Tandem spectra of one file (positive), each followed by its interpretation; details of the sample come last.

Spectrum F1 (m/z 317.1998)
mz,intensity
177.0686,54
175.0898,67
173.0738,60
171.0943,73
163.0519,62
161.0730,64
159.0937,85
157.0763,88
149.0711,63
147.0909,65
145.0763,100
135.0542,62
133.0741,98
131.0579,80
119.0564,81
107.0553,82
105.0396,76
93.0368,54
Unknown. Elutes at 135 s.

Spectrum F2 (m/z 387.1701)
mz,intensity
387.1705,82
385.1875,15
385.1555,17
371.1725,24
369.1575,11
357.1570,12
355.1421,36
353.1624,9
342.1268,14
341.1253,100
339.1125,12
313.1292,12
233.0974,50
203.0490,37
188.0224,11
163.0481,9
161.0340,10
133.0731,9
Losses from the precursor: CH4O to 355.1421. Elutes at 134 s.

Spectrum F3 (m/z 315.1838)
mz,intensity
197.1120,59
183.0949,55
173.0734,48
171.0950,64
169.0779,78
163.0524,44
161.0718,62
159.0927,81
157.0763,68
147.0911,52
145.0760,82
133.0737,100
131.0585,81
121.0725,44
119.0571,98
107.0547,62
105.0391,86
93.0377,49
No confident match or formula. Elutes at 138 s.

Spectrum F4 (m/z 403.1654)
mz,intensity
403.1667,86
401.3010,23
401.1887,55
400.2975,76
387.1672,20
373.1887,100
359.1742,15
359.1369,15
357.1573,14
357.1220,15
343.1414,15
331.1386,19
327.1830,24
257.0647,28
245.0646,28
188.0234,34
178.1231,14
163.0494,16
Losses from the precursor: CO2 to 359.1742, C2H6O to 357.1220. Elutes at 133 s.

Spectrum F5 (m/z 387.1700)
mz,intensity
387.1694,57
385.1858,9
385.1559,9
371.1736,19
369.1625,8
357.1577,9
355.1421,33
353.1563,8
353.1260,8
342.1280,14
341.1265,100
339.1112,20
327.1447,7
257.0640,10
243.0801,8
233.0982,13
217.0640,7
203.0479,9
Losses from the precursor: CH4O to 355.1421, C2H6O to 341.1265. Elutes at 132 s.

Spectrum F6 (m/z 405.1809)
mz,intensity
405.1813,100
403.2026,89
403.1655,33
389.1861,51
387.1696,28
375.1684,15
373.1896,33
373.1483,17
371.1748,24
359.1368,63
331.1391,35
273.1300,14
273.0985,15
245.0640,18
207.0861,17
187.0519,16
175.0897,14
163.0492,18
Losses from the precursor: H2O to 387.1696. Elutes at 137 s.

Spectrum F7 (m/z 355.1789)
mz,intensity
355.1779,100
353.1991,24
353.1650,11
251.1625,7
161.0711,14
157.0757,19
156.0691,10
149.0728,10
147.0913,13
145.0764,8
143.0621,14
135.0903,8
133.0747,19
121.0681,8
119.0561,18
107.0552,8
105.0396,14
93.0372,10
Not annotated. Elutes at 130 s.

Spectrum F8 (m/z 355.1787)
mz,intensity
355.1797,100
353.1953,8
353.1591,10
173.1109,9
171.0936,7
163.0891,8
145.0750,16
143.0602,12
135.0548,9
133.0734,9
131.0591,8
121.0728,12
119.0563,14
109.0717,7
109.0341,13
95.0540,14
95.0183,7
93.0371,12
Fragments with one fitting formula: 143.0602 C9H7N2+. Elutes at 137 s.

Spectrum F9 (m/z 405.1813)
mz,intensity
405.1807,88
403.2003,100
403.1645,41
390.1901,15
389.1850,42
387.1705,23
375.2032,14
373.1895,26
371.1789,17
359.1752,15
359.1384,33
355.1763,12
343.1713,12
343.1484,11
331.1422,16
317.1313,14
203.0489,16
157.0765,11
Losses from the precursor: H2O to 387.1705, CH2O2 to 359.1752, C2H6O to 359.1384. Elutes at 140 s.

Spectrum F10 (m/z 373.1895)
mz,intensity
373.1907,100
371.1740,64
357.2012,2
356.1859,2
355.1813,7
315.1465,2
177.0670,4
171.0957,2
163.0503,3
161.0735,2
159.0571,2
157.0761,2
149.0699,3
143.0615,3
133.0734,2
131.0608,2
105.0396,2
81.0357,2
Formula candidates: C17H30N2O5P+, score 0.11. Elutes at 138 s.

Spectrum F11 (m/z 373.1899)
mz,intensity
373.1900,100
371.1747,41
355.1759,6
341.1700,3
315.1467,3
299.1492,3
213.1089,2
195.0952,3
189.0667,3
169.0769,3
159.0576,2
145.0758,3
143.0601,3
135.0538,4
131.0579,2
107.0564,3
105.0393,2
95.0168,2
Fragments with one fitting formula: 143.0601 C9H7N2+. Elutes at 135 s.

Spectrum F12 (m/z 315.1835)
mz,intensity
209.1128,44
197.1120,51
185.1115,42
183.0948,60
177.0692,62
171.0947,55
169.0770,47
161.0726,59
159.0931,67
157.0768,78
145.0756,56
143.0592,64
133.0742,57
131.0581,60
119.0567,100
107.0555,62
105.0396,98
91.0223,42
No confident match or formula. Elutes at 136 s.

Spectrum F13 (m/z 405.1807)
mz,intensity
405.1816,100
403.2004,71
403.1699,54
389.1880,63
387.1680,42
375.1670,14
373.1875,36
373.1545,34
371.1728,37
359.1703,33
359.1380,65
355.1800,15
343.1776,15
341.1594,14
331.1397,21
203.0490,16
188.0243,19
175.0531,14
Losses from the precursor: CH4O to 373.1545, C2H6O to 359.1380. Elutes at 138 s.

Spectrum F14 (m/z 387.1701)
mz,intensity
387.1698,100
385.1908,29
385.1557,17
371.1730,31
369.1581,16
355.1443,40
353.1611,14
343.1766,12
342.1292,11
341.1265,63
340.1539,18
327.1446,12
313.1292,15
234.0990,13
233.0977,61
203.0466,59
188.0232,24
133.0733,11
Losses from the precursor: H2O to 369.1581, CH4O to 355.1443, C2H6O to 341.1265. Elutes at 136 s.

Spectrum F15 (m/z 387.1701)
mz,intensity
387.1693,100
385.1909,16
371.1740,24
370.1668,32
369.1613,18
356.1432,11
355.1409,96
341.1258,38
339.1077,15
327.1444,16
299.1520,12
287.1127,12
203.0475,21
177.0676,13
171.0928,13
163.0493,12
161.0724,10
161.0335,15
Reads as metal adduct ion. Elutes at 129 s.

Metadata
Species: Sarcophyton glaucum
Mass spectrometer: maXis
Method: C18 reverse phase, ESI positive, maXis
Latitude and longitude as deposited: 7.54 N, 134.47 E
Extract: dichloromethane-methanol (1:1)
Genotype: clade D
Material: soft coral tissue, dried
Title: Sarcophyton coral samples from Palau
Tags: coral
